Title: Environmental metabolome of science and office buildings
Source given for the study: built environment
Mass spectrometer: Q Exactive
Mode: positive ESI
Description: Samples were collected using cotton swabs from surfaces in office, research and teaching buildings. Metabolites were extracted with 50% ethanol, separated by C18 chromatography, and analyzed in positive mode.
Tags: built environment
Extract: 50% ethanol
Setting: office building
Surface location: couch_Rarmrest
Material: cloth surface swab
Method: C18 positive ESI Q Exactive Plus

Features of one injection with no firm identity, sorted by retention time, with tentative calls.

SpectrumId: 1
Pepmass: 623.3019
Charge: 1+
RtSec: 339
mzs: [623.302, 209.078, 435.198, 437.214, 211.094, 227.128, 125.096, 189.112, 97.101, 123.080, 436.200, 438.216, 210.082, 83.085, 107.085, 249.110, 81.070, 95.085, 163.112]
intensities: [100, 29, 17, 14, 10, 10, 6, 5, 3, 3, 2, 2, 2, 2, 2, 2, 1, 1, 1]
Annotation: Tentative composition C30H48NaO12+.
Peak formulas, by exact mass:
  m/z 81.070 C6H9+
  m/z 83.085 C6H11+
  m/z 95.085 C7H11+
  m/z 97.101 C7H13+
  m/z 107.085 C8H11+
  m/z 123.080 C8H11O+
  m/z 125.096 C8H13O+
  m/z 163.112 C11H15O+
  m/z 189.112 C9H17O4+
  m/z 209.078 C9H14NaO4+
  m/z 211.094 C9H16NaO4+
  m/z 227.128 C12H19O4+
  m/z 249.110 C12H18NaO4+
  m/z 435.198 C21H32NaO8+
  m/z 437.214 C21H34NaO8+
  m/z 623.302 precursor

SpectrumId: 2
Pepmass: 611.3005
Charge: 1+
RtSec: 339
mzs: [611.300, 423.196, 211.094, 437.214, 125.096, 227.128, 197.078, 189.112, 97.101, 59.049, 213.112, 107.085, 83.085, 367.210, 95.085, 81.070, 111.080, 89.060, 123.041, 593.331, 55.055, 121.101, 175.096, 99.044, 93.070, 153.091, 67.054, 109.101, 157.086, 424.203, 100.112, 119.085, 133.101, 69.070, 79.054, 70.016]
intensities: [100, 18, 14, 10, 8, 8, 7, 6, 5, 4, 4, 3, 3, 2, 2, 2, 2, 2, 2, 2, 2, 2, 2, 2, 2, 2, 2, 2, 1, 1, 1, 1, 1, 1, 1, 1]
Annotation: Tentative composition C29H48NaO12+.
Peak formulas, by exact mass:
  m/z 55.055 C4H7+
  m/z 59.049 C3H7O+
  m/z 67.054 C5H7+
  m/z 69.070 C5H9+
  m/z 79.054 C6H7+
  m/z 81.070 C6H9+
  m/z 83.085 C6H11+
  m/z 89.060 C4H9O2+
  m/z 93.070 C7H9+
  m/z 95.085 C7H11+
  m/z 97.101 C7H13+
  m/z 99.044 C5H7O2+
  m/z 107.085 C8H11+
  m/z 109.101 C8H13+
  m/z 111.080 C7H11O+
  m/z 119.085 C9H11+
  m/z 121.101 C9H13+
  m/z 123.041 C5H8NaO2+
  m/z 125.096 C8H13O+
  m/z 133.101 C10H13+
  m/z 153.091 C9H13O2+
  m/z 157.086 C8H13O3+
  m/z 175.096 C8H15O4+
  m/z 189.112 C9H17O4+
  m/z 197.078 C8H14NaO4+
  m/z 211.094 C9H16NaO4+
  m/z 213.112 C11H17O4+
  m/z 227.128 C12H19O4+
  m/z 437.214 C21H34NaO8+
  m/z 611.300 precursor

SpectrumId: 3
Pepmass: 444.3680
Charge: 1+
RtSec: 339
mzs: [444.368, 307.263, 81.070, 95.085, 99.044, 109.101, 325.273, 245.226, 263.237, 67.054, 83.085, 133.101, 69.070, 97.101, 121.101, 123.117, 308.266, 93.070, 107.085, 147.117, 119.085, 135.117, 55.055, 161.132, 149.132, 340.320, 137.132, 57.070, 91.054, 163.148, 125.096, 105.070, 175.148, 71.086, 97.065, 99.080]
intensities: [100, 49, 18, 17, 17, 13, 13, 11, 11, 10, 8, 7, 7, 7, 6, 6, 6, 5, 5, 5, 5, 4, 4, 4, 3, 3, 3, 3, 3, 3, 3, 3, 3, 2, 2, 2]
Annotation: Fragments with one fitting formula: 163.148 C12H19+, 161.132 C12H17+, 149.132 C11H17+, 147.117 C11H15+, 137.132 C10H17+, 135.117 C10H15+, 133.101 C10H13+, 125.096 C8H13O+, 123.117 C9H15+, 121.101 C9H13+, 119.085 C9H11+, 109.101 C8H13+, 107.085 C8H11+, 105.070 C8H9+, 99.044 C5H7O2+, 97.101 C7H13+, 95.085 C7H11+, 93.070 C7H9+, 91.054 C7H7+, 83.085 C6H11+, 81.070 C6H9+, 69.070 C5H9+, 67.054 C5H7+, 57.070 C4H9+, 55.055 C4H7+. Candidate ion formulas, none certain: C25H50NO5+, score 0.26.

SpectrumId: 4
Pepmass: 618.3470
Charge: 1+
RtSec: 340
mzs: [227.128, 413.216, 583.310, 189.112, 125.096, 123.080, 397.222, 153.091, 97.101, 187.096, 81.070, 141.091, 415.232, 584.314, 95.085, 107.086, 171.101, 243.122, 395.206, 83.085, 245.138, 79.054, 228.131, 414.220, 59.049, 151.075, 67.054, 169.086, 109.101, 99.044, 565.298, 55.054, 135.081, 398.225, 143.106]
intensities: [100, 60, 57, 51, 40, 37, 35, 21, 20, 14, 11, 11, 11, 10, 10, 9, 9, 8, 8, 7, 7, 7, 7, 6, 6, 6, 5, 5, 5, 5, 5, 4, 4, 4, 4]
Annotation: Tentative composition C30H52NO12+. This ion alone may not settle the call.
Peak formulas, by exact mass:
  m/z 55.054 C4H7+
  m/z 59.049 C3H7O+
  m/z 67.054 C5H7+
  m/z 79.054 C6H7+
  m/z 81.070 C6H9+
  m/z 83.085 C6H11+
  m/z 95.085 C7H11+
  m/z 97.101 C7H13+
  m/z 99.044 C5H7O2+
  m/z 107.086 C8H11+
  m/z 109.101 C8H13+
  m/z 123.080 C8H11O+
  m/z 125.096 C8H13O+
  m/z 135.081 C9H11O+
  m/z 141.091 C8H13O2+
  m/z 143.106 C8H15O2+
  m/z 151.075 C9H11O2+
  m/z 153.091 C9H13O2+
  m/z 169.086 C9H13O3+
  m/z 171.101 C9H15O3+
  m/z 187.096 C9H15O4+
  m/z 189.112 C9H17O4+
  m/z 227.128 C12H19O4+
  m/z 243.122 C12H19O5+
  m/z 245.138 C12H21O5+
  m/z 395.206 C21H31O7+
  m/z 397.222 C21H33O7+
  m/z 413.216 C21H33O8+
  m/z 415.232 C21H35O8+
  m/z 565.298 C30H45O10+ (2 H2O + NH3 lost)
  m/z 583.310 C30H47O11+ (H2O + NH3 lost)

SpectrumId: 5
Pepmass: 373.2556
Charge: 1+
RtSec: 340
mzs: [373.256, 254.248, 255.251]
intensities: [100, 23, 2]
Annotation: Composition C18H38NaO6+; not identified further. This ion alone may not settle the call.

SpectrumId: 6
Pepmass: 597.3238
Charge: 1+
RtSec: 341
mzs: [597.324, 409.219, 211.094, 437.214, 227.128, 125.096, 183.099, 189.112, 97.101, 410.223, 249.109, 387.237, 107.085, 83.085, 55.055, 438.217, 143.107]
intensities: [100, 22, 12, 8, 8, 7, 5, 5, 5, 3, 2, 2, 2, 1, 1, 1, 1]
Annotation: Tentative composition C29H50NaO11+.
Peak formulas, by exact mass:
  m/z 55.055 C4H7+
  m/z 83.085 C6H11+
  m/z 97.101 C7H13+
  m/z 107.085 C8H11+
  m/z 125.096 C8H13O+
  m/z 143.107 C8H15O2+
  m/z 183.099 C8H16NaO3+
  m/z 189.112 C9H17O4+
  m/z 211.094 C9H16NaO4+
  m/z 227.128 C12H19O4+
  m/z 249.109 C12H18NaO4+
  m/z 387.237 C20H35O7+
  m/z 409.219 C20H34NaO7+
  m/z 437.214 C21H34NaO8+
  m/z 597.324 precursor

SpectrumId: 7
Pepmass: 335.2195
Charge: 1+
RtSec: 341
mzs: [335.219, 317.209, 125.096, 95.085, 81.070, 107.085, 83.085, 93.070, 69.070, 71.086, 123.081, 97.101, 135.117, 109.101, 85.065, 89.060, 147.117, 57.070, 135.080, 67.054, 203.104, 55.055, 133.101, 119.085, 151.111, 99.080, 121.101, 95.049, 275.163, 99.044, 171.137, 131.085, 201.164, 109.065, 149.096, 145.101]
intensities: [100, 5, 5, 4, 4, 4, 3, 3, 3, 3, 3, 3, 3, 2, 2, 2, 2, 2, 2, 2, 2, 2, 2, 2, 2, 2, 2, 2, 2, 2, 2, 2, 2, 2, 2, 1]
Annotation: Tentative composition C18H32NaO4+. A better scan would help confirm this.
Peak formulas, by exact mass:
  m/z 55.055 C4H7+
  m/z 57.070 C4H9+
  m/z 67.054 C5H7+
  m/z 69.070 C5H9+
  m/z 71.086 C5H11+
  m/z 81.070 C6H9+
  m/z 83.085 C6H11+
  m/z 85.065 C5H9O+
  m/z 93.070 C7H9+
  m/z 95.049 C6H7O+
  m/z 95.085 C7H11+
  m/z 97.101 C7H13+
  m/z 99.044 C5H7O2+
  m/z 99.080 C6H11O+
  m/z 107.085 C8H11+
  m/z 109.065 C7H9O+
  m/z 109.101 C8H13+
  m/z 119.085 C9H11+
  m/z 121.101 C9H13+
  m/z 123.081 C8H11O+
  m/z 125.096 C8H13O+
  m/z 131.085 C10H11+
  m/z 133.101 C10H13+
  m/z 135.080 C9H11O+
  m/z 135.117 C10H15+
  m/z 145.101 C11H13+
  m/z 147.117 C11H15+
  m/z 149.096 C10H13O+
  m/z 151.111 C10H15O+
  m/z 171.137 C10H19O2+
  m/z 201.164 C15H21+
  m/z 203.104 C11H16NaO2+
  m/z 317.209 C18H30NaO3+ (H2O lost)
  m/z 335.219 precursor

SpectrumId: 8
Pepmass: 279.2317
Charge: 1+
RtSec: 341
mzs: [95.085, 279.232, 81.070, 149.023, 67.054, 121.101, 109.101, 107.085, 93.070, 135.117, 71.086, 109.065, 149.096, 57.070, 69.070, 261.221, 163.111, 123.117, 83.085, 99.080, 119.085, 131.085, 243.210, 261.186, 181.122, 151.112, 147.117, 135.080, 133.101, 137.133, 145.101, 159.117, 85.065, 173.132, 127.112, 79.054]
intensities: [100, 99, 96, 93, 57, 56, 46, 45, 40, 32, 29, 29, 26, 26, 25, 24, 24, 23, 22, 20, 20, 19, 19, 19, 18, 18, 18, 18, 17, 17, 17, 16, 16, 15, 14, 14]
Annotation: Tentatively the lipid FA 18:2;O (C18H32O3, [M+H-H2O]+).
Peak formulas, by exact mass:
  m/z 57.070 C4H9+
  m/z 67.054 C5H7+
  m/z 69.070 C5H9+
  m/z 71.086 C5H11+
  m/z 79.054 C6H7+
  m/z 81.070 C6H9+
  m/z 83.085 C6H11+
  m/z 85.065 C5H9O+
  m/z 93.070 C7H9+
  m/z 95.085 C7H11+
  m/z 99.080 C6H11O+
  m/z 107.085 C8H11+
  m/z 109.065 C7H9O+
  m/z 109.101 C8H13+
  m/z 119.085 C9H11+
  m/z 121.101 C9H13+
  m/z 123.117 C9H15+
  m/z 127.112 C8H15O+
  m/z 131.085 C10H11+
  m/z 133.101 C10H13+
  m/z 135.080 C9H11O+
  m/z 135.117 C10H15+
  m/z 137.133 C10H17+
  m/z 145.101 C11H13+
  m/z 147.117 C11H15+
  m/z 149.096 C10H13O+
  m/z 151.112 C10H15O+
  m/z 163.111 C11H15O+
  m/z 181.122 C11H17O2+ (C7H14 lost)
  m/z 243.210 C18H27+ (2 H2O lost)
  m/z 261.221 C18H29O+ (H2O lost)
  m/z 279.232 precursor

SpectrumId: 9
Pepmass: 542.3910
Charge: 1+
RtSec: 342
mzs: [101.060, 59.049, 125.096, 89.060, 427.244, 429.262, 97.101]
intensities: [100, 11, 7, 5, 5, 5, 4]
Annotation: Ion C26H56NO10+, likely [M+NH4]+ of C26H52O10; structure open. A better scan would help confirm this.
Structure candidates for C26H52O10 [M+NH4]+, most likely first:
  CC(=O)OCC(C)OCC(C)OCC(C)OCC(C)OCC(C)OCC(C)OCC(C)OCC(C)O (in silico): 9%
  CC(=O)OCCCOCCCOCCCOCCCOCCCOCCCOCCCOCCCO: 5%
  other: 86%
Peak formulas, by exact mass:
  m/z 59.049 C3H7O+
  m/z 89.060 C4H9O2+
  m/z 97.101 C7H13+
  m/z 101.060 C5H9O2+
  m/z 125.096 C8H13O+

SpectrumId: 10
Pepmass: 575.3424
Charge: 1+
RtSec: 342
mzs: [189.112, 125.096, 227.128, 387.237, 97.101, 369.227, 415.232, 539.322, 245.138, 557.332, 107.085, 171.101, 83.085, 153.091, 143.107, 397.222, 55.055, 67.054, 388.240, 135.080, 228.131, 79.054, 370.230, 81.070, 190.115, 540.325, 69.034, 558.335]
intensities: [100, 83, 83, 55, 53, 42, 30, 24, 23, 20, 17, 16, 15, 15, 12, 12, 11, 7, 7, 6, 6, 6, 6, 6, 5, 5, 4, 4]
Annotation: Tentative composition C29H51O11+.
Peak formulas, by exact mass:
  m/z 55.055 C4H7+
  m/z 67.054 C5H7+
  m/z 69.034 C4H5O+
  m/z 79.054 C6H7+
  m/z 81.070 C6H9+
  m/z 83.085 C6H11+
  m/z 97.101 C7H13+
  m/z 107.085 C8H11+
  m/z 125.096 C8H13O+
  m/z 135.080 C9H11O+
  m/z 143.107 C8H15O2+
  m/z 153.091 C9H13O2+
  m/z 171.101 C9H15O3+
  m/z 189.112 C9H17O4+
  m/z 227.128 C12H19O4+
  m/z 245.138 C12H21O5+
  m/z 369.227 C20H33O6+
  m/z 387.237 C20H35O7+
  m/z 397.222 C21H33O7+
  m/z 415.232 C21H35O8+
  m/z 539.322 C29H47O9+ (2 H2O lost)
  m/z 557.332 C29H49O10+ (H2O lost)

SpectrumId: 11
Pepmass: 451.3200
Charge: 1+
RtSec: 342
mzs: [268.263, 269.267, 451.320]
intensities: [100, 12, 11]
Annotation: Ion C22H47N2O5S+, likely [M+H]+ of C22H46N2O5S; structure open.
Structure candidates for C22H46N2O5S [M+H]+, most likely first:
  CCCCCCCCCCCCCC(=O)NCCC[N+](C)(C)CC(O)CS(=O)(=O)[O-]: 49%
  other: 51%
Peak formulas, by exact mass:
  m/z 268.263 C17H34NO+
  m/z 451.320 precursor

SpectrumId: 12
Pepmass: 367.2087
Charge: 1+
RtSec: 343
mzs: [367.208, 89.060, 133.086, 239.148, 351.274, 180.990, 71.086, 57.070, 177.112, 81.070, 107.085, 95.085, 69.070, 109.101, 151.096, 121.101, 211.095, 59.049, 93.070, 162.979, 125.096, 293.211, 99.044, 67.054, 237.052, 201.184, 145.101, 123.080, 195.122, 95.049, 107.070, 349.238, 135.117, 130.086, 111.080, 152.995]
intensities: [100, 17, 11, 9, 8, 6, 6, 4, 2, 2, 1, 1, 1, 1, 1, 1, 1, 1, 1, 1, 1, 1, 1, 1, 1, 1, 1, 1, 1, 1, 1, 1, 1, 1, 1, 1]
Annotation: Ion C18H32NaO6+, likely [M+Na]+ of C18H32O6; structure open.
Peak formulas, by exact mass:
  m/z 57.070 C4H9+
  m/z 59.049 C3H7O+
  m/z 67.054 C5H7+
  m/z 69.070 C5H9+
  m/z 71.086 C5H11+
  m/z 81.070 C6H9+
  m/z 89.060 C4H9O2+
  m/z 93.070 C7H9+
  m/z 95.049 C6H7O+
  m/z 95.085 C7H11+
  m/z 99.044 C5H7O2+
  m/z 107.070 C4H11O3+
  m/z 107.085 C8H11+
  m/z 109.101 C8H13+
  m/z 111.080 C7H11O+
  m/z 121.101 C9H13+
  m/z 123.080 C8H11O+
  m/z 125.096 C8H13O+
  m/z 133.086 C6H13O3+
  m/z 135.117 C10H15+
  m/z 145.101 C11H13+
  m/z 151.096 C6H15O4+
  m/z 177.112 C8H17O4+
  m/z 195.122 C8H19O5+
  m/z 201.184 C12H25O2+
  m/z 239.148 C10H23O6+
  m/z 293.211 C18H29O3+ (H3NaO3 lost)
  m/z 367.208 precursor

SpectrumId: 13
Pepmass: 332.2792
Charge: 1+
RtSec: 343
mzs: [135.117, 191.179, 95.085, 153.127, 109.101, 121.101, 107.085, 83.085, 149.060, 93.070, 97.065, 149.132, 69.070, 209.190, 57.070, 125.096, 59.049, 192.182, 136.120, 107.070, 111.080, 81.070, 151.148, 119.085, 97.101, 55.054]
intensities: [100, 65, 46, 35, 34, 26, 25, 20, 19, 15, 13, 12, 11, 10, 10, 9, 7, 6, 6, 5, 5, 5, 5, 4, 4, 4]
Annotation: Ion C18H38NO4+, likely [M+NH4]+ of C18H34O4; structure open.
Structure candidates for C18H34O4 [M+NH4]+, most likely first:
  CC(C)CC(C)(C#CC(C)(CC(C)C)OCCO)OCCO: 15%
  other: 85%
Peak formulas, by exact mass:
  m/z 55.054 C4H7+
  m/z 57.070 C4H9+
  m/z 59.049 C3H7O+
  m/z 69.070 C5H9+
  m/z 81.070 C6H9+
  m/z 83.085 C6H11+
  m/z 93.070 C7H9+
  m/z 95.085 C7H11+
  m/z 97.065 C6H9O+
  m/z 97.101 C7H13+
  m/z 107.070 C4H11O3+
  m/z 107.085 C8H11+
  m/z 109.101 C8H13+
  m/z 111.080 C7H11O+
  m/z 119.085 C9H11+
  m/z 121.101 C9H13+
  m/z 125.096 C8H13O+
  m/z 135.117 C10H15+
  m/z 149.132 C11H17+
  m/z 151.148 C11H19+
  m/z 153.127 C10H17O+

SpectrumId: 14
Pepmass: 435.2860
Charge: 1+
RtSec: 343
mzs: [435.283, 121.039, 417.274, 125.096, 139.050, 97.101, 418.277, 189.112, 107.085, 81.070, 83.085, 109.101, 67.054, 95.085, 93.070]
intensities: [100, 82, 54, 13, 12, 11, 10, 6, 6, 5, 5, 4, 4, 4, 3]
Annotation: Candidate ion formulas, none certain: C24H39N2O5+, score 0.89. Under C24H39N2O5+: assigned ions: 417.274 C24H37N2O4+, 189.112 C9H17O4+, 139.050 C6H7N2O2+, 125.096 C8H13O+, 121.039 C6H5N2O+, 109.101 C8H13+, 107.085 C8H11+, 97.101 C7H13+, 95.085 C7H11+, 93.070 C7H9+, 83.085 C6H11+, 81.070 C6H9+, 67.054 C5H7+.

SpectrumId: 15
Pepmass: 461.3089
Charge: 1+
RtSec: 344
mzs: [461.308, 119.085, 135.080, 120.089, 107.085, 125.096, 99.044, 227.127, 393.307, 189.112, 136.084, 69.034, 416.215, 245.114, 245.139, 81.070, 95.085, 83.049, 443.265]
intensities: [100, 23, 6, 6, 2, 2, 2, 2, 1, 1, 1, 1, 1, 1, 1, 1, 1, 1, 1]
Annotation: Ion C22H46NaO8+, likely [M+Na]+ of C22H46O8; structure open. This ion alone may not settle the call.
Peak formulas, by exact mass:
  m/z 69.034 C4H5O+
  m/z 81.070 C6H9+
  m/z 83.049 C5H7O+
  m/z 95.085 C7H11+
  m/z 99.044 C5H7O2+
  m/z 107.085 C8H11+
  m/z 119.085 C9H11+
  m/z 125.096 C8H13O+
  m/z 135.080 C9H11O+
  m/z 189.112 C9H17O4+
  m/z 227.127 C12H19O4+
  m/z 245.139 C12H21O5+
  m/z 461.308 precursor

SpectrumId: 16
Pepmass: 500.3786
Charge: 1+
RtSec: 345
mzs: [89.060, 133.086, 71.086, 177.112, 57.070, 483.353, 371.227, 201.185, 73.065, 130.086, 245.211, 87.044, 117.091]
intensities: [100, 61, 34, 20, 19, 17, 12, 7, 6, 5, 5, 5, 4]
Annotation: Tentatively CCCCCCCCOCCOCCOCCOCCOCCOCCOCCOCCO (C24H50O9, [M+NH4]+). Likely class: Organooxygen compounds.
Structure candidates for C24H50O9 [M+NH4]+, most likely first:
  CCCCCCCCOCCOCCOCCOCCOCCOCCOCCOCCO: 65%
  other: 35%
Peak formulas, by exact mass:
  m/z 57.070 C4H9+
  m/z 71.086 C5H11+
  m/z 73.065 C4H9O+
  m/z 87.044 C4H7O2+
  m/z 89.060 C4H9O2+
  m/z 117.091 C6H13O2+
  m/z 133.086 C6H13O3+
  m/z 177.112 C8H17O4+
  m/z 201.185 C12H25O2+
  m/z 245.211 C14H29O3+
  m/z 371.227 C16H35O9+
  m/z 483.353 C24H51O9+ (NH3 lost)
